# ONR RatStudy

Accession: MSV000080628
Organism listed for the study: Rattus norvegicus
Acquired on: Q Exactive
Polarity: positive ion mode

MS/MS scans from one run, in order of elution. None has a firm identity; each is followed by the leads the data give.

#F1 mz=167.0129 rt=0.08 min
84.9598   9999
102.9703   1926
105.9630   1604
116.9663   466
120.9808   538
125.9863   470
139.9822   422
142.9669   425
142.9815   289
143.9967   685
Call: Likely inorganic or metal-containing ion.

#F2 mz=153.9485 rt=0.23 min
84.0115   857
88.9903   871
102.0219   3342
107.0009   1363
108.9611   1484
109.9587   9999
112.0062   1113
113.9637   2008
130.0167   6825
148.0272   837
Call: Likely inorganic or metal-containing ion.

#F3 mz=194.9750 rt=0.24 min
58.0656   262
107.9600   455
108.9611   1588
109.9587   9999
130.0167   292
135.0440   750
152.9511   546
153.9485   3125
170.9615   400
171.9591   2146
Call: Likely inorganic or metal-containing ion.

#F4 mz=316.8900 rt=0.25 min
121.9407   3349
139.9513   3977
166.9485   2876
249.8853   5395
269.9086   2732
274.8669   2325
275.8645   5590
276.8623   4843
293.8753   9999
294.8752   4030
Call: Likely inorganic or metal-containing ion.

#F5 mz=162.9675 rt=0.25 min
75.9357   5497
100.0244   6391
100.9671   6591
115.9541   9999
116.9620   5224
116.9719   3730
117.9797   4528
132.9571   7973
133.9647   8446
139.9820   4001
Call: Likely inorganic or metal-containing ion.

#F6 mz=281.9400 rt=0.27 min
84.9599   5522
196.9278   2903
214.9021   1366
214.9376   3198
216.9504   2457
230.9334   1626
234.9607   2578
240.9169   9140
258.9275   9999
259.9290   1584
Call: Likely inorganic or metal-containing ion.

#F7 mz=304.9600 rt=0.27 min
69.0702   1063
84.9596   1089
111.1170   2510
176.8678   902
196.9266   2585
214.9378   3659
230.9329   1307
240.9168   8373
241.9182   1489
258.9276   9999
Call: Likely inorganic or metal-containing ion.

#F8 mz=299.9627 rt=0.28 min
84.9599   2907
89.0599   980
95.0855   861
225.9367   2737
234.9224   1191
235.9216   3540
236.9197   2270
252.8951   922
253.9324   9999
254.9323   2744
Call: Low-mass fragments fit 95.0855 C7H11+, 89.0599 C4H9O2+. No confident formula. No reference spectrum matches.

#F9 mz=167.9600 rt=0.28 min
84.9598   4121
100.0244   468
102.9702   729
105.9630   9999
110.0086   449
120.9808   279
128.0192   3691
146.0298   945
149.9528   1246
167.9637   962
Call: Likely inorganic or metal-containing ion.

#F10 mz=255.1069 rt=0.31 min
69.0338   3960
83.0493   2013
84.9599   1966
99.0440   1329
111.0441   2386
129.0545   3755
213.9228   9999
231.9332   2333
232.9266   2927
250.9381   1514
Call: Best ion formula, uncertain: C9H19O8+. Much of the strong signal is not assigned to this ion.

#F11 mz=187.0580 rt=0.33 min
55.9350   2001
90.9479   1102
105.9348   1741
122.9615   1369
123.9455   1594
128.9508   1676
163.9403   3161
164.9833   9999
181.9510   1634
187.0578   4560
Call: Composition C6H12NaO5+; not identified further. This ion alone may not settle the call. Much of the strong signal is not assigned to this ion.

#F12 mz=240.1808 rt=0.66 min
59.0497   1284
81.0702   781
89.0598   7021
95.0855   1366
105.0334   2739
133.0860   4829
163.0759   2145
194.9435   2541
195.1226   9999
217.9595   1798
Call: Tentatively 3,6,9,12-Tetraoxatetradecan-1-ol, CCOCCOCCOCCOCCO (C10H22O5, [M+NH4]+). This scan alone may not settle the call.
Assigned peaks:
59.0497 C3H7O+
81.0702 C6H9+
89.0598 C4H9O2+
95.0855 C7H11+
195.1226 C8H19O5+ (C2H7N lost)
Chance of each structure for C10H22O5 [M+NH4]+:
3,6,9,12-Tetraoxatetradecan-1-ol, CCOCCOCCOCCOCCO 0.55
something else 0.45

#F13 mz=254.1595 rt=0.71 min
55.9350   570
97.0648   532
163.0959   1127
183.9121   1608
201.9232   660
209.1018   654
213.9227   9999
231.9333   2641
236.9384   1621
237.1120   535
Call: Likely inorganic or metal-containing ion.

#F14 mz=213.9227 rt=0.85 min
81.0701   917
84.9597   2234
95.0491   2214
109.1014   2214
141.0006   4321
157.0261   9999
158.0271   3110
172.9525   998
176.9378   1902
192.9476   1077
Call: No confident formula. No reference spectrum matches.

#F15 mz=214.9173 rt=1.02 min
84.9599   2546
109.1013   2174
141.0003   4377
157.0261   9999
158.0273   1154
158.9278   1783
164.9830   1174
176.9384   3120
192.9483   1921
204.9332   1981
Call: No confident formula. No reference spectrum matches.

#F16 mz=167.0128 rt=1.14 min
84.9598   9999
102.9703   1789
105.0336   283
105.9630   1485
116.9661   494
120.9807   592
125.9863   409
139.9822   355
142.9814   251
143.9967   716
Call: Likely inorganic or metal-containing ion.

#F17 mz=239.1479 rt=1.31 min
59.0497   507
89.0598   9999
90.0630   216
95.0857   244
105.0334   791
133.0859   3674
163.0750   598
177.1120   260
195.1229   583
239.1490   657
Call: Tentatively pentaethylene glycol, OCCOCCOCCOCCOCCO (C10H22O6, [M+H]+). Likely class: Organooxygen compounds.
Assigned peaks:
59.0497 C3H7O+
89.0598 C4H9O2+
105.0334 C7H5O+
133.0859 C6H13O3+
195.1229 C8H19O5+ (C2H4O lost)
239.1490 precursor
Chance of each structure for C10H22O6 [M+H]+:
pentaethylene glycol, OCCOCCOCCOCCOCCO 0.64
something else 0.36

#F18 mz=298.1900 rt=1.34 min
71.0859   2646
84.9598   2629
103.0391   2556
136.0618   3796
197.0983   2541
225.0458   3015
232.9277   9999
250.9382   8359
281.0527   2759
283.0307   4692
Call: Low-mass fragments fit 71.0859 C5H11+. No confident formula. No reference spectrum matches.

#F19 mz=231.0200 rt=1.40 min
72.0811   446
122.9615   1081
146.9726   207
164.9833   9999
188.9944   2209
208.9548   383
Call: Likely inorganic or metal-containing ion.

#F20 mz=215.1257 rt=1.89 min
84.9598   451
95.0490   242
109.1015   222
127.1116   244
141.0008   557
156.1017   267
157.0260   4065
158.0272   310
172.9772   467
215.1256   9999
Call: Best ion formula, uncertain: C9H20NaO4+. The call may need more than this one scan.

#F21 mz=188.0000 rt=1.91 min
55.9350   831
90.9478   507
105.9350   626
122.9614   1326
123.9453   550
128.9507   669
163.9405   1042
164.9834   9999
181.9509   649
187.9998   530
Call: Likely inorganic or metal-containing ion.

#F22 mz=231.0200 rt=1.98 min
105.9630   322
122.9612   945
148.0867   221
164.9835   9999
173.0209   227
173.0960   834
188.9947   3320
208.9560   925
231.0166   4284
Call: Likely inorganic or metal-containing ion.

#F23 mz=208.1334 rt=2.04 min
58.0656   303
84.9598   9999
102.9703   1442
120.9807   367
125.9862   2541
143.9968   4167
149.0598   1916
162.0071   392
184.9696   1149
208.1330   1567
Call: Best ion formula, uncertain: C12H18NO2+. Much of the strong signal is not assigned to this ion.

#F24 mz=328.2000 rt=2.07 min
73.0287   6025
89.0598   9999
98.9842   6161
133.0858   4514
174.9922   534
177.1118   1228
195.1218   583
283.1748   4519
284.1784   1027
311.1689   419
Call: Low-mass fragments fit 89.0598 C4H9O2+, 73.0287 C3H5O2+. Often a marker: 89.0598 (polyethylene glycol unit); isomers are possible. No confident formula. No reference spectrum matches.

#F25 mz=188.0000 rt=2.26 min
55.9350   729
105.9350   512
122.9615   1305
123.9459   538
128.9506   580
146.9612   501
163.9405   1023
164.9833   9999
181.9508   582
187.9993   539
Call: Likely inorganic or metal-containing ion.

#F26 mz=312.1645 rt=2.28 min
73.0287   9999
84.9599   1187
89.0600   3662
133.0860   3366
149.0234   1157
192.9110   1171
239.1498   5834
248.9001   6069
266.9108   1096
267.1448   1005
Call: Low-mass fragments fit 89.0600 C4H9O2+, 73.0287 C3H5O2+. Often a marker: 89.0600 (polyethylene glycol unit); isomers are possible. No confident formula. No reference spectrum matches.

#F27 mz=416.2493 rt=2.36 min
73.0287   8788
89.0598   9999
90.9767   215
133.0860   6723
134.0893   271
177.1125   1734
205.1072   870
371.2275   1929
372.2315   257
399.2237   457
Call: Likely formula C17H34O10 ([M+NH4]+, ion C17H38NO10+).
Assigned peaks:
73.0287 C3H5O2+
89.0598 C4H9O2+
133.0860 C6H13O3+
177.1125 C8H17O4+
205.1072 C9H17O5+
371.2275 C16H35O9+ (CH3NO lost)
399.2237 C17H35O10+ (NH3 lost)
Chance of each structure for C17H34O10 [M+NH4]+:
O=COCCOCCOCCOCCOCCOCCOCCOCCO (in silico) 0.21
something else 0.79

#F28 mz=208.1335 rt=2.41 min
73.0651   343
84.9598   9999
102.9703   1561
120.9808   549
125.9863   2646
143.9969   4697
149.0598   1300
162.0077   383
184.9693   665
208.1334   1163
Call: Best ion formula, uncertain: C12H18NO2+. Much of the strong signal is not assigned to this ion.

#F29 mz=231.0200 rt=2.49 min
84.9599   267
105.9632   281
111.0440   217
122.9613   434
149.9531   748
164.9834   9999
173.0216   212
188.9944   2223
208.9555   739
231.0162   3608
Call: Likely inorganic or metal-containing ion.

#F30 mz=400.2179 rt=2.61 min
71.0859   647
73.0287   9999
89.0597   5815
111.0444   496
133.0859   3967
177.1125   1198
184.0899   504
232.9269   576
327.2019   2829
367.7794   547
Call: Best ion formula, uncertain: C16H34NO10+.
Assigned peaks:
71.0859 C5H11+
73.0287 C3H5O2+
89.0597 C4H9O2+
111.0444 C6H7O2+
133.0859 C6H13O3+
177.1125 C8H17O4+
327.2019 C14H31O8+ (C2H3NO2 lost)
Chance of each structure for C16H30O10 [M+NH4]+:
O=C(O)CCOCCOCCOCCOCCOCCOCCC(=O)O 0.38
O=COCCOCCOCCOCCOCCOCCOCCOC=O (in silico) 0.03
something else 0.59
